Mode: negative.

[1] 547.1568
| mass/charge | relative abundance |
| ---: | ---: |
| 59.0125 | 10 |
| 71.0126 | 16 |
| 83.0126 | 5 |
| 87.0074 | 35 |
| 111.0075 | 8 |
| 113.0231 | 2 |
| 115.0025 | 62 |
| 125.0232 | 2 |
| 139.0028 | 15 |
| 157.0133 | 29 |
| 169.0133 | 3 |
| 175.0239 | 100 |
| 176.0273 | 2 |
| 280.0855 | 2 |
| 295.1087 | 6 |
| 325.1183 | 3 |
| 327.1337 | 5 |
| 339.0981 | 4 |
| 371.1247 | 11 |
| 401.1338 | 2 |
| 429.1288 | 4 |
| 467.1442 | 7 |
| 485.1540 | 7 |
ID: Precursor loses C6H8O6 to 371.1247. Tentative formulas, best first: C17H33N4O12P2- 0.48. Energy setting: 27.5.

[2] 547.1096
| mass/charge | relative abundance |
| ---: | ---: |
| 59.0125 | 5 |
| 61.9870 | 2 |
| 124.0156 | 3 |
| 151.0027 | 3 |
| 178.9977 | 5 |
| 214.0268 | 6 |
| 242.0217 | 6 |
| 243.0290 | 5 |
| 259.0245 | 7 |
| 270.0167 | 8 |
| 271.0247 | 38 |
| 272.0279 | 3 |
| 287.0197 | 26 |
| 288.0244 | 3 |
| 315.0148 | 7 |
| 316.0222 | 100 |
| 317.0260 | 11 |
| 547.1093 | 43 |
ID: C25H23O14-; most likely C25H24O14 as [M-H]-. No structure assigned. Energy setting: 27.5.
Fragment ions: 547.1093 C25H23O14- precursor; 316.0222 C15H8O8-•; 259.0245 C13H7O6-
Candidates for C25H24O14 [M-H]-, with the chance of each: Myricetin 3-(3'',4''-diacetylrhamnoside), CC(=O)OC1C(C)OC(Oc2c(-c3cc(O)c(O)c(O)c3)oc3cc(O)cc(O)c3c2=O)C(O)C1OC(C)=O, p=0.12; CC(=O)OC1C(Oc2c(-c3cc(O)c(O)c(O)c3)oc3cc(O)cc(O)c3c2=O)OC(C)C(O)C1OC(C)=O (in silico), p=0.03; none of these, p=0.85

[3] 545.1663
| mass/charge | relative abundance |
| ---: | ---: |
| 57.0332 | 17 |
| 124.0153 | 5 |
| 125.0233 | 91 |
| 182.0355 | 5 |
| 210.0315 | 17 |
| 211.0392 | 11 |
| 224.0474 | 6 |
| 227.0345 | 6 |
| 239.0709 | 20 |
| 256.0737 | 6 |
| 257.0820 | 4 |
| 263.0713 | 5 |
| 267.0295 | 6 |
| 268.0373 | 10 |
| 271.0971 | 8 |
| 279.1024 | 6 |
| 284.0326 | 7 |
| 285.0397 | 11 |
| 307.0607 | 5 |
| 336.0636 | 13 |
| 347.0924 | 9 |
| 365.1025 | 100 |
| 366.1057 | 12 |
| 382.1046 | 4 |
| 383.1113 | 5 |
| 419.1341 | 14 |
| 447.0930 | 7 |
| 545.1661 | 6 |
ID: C27H29O12-; most likely C27H30O12 as [M-H]-. No structure assigned. Energy setting: 27.5.
Fragment ions: 545.1661 C27H29O12- precursor; 447.0930 C21H19O11- (loss of C6H10O); 419.1341 C21H23O9-; 365.1025 C21H17O6-; 347.0924 C21H15O5-; 336.0636 C19H12O6-•; 307.0607 C18H11O5-; 285.0397 C15H9O6-; 279.1024 C18H15O3-; 271.0971 C16H15O4-; 268.0373 C15H8O5-•; 263.0713 C17H11O3-; 257.0820 C15H13O4-; 239.0709 C15H11O3-; 227.0345 C13H7O4-; 211.0392 C13H7O3-

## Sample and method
Study organism: Morella rubra
Acquired on: Q Exactive
Study: Reference metabolome of Morella rubra, several tissues, redundant spectra removed
